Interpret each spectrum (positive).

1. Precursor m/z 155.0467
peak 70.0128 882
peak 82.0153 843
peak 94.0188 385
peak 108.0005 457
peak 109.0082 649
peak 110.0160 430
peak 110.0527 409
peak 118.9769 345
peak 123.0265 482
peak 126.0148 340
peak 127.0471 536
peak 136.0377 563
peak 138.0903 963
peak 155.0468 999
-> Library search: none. Formula: undetermined. RT = 23 s

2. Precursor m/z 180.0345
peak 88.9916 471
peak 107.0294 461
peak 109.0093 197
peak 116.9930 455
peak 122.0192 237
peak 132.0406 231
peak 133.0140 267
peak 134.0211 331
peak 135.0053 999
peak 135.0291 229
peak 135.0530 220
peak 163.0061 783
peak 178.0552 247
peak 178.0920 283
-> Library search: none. Formula: undetermined. RT = 54 s

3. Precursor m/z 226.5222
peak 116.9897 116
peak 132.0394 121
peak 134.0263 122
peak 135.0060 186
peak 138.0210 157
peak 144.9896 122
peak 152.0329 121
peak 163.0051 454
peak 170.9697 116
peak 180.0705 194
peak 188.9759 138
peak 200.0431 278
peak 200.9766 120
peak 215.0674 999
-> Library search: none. Formula: undetermined. RT = 82 s

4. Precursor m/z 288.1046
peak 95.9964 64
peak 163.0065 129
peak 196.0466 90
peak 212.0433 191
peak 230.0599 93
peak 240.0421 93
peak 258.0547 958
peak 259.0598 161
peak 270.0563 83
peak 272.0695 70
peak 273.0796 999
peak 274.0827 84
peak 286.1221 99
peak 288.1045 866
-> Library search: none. Tentative formulas, best first: C16H15FNO3+ (54% of fragment height). RT = 98 s

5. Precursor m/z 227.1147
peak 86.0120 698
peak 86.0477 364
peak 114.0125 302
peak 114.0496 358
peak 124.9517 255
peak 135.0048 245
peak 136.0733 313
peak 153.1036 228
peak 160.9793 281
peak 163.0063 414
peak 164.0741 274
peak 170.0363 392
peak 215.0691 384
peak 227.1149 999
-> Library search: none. Formula: undetermined. RT = 125 s

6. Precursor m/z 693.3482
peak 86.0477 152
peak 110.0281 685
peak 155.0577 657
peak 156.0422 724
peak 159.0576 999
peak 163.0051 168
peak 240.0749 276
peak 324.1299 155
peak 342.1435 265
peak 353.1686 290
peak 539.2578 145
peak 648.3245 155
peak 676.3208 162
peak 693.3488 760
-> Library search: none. Formula: undetermined. Mass differences fit NH3 to 676.3208, CH3NO to 648.3245. RT = 172 s

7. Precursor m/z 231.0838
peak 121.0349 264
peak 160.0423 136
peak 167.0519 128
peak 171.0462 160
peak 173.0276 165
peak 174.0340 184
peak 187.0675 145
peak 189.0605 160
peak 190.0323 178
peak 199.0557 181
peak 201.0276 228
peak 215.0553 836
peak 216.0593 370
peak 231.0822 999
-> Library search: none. Formula: undetermined. Mass differences fit CH4O to 199.0557. RT = 188 s

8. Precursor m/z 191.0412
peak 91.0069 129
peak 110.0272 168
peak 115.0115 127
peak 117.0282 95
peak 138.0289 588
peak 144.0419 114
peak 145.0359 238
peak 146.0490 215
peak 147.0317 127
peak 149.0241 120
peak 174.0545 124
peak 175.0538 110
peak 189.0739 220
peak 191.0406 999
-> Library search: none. Formula: undetermined. Mass differences fit CH2O2 to 145.0359. Low-mass fragments fit 138.0289 C5H4N3O2+. RT = 224 s

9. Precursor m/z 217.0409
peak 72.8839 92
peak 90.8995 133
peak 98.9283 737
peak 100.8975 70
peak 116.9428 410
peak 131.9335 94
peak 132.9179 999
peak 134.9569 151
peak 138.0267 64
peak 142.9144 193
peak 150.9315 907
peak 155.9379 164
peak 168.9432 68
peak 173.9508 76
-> Likely inorganic or metal-containing ion. RT = 602 s

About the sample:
Instrument: impact HD
Material: ground coffee culture extract
Time: day 1
Extract: 50% methanol in water
Run type: medium control
Study: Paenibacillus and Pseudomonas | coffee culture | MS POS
